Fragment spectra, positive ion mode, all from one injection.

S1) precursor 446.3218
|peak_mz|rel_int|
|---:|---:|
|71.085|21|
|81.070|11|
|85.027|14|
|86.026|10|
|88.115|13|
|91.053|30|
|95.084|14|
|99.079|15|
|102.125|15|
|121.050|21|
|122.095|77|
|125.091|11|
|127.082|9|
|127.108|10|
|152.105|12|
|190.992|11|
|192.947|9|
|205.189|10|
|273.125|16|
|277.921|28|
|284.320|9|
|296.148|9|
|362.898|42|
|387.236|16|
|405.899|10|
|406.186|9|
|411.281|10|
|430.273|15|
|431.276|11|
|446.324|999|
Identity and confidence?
Fragments with one fitting formula: 81.070 C6H9+, 71.085 C5H11+. Retention time: 15.1 min.

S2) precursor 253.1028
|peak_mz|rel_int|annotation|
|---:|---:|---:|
|55.054|357|C4H7+|
|57.032|340||
|57.069|672|C4H9+|
|59.049|450|C3H7O+|
|71.087|264||
|81.069|376|C6H9+|
|89.060|377|C4H9O2+|
|93.070|300|C7H9+|
|95.083|400||
|97.066|567||
|98.066|306||
|99.044|391|C5H7O2+|
|101.058|292|C5H9O2+|
|107.082|653||
|109.102|672|C8H13+|
|113.057|638|C4H10NaO2+|
|121.062|999|C6H10NaO+|
|123.039|616||
|123.081|821|C8H11O+|
|125.020|780|C4H6NaO3+|
|125.058|402|C7H9O2+|
|129.087|490||
|133.106|326||
|135.081|520|C9H11O+|
|137.094|458|C7H14NaO+|
|138.064|366||
|139.073|315|C6H12NaO2+|
|141.090|439|C8H13O2+|
|153.093|417||
|154.053|318||
|159.118|403||
|164.109|333||
|177.127|447||
|179.067|331|C8H12NaO3+ loss of C3H6O2|
|180.142|436||
|236.150|326||
What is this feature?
Best ion formula, uncertain: C11H18NaO5+. Retention time: 15.1 min.

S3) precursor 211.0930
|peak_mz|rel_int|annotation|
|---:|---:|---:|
|51.023|92|C4H3+|
|55.054|458|C4H7+|
|57.034|154|C3H5O+|
|57.069|119|C4H9+|
|59.048|145|C3H7O+|
|69.071|87||
|71.087|153||
|75.044|233|C3H7O2+|
|81.068|214||
|82.981|138||
|85.027|118|C4H5O2+|
|85.067|297||
|93.072|97||
|95.049|119|C6H7O+|
|95.083|236||
|97.066|340||
|102.052|94||
|107.084|95|C8H11+|
|109.064|178|C7H9O+|
|109.098|212||
|110.105|208||
|111.081|364|C7H11O+|
|112.083|137||
|115.074|219|C6H11O2+ loss of C3H5NaO2|
|119.057|103||
|121.103|134||
|123.080|999|C8H11O+ loss of CH5NaO3|
|123.117|141||
|125.056|101|C5H10NaO2+ loss of C4H6O2|
|138.100|187||
|149.135|98||
|151.109|175||
|152.080|117||
|195.054|237||
|195.175|108||
|199.114|90||
Identity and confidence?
Best ion formula, uncertain: C9H16NaO4+. This spectrum alone may not be enough to confirm it. Retention time: 15.2 min.

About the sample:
Species named by the depositors: Homo sapiens
Mass spectrometer: 6545 Q-TOF LC/MS
Dataset: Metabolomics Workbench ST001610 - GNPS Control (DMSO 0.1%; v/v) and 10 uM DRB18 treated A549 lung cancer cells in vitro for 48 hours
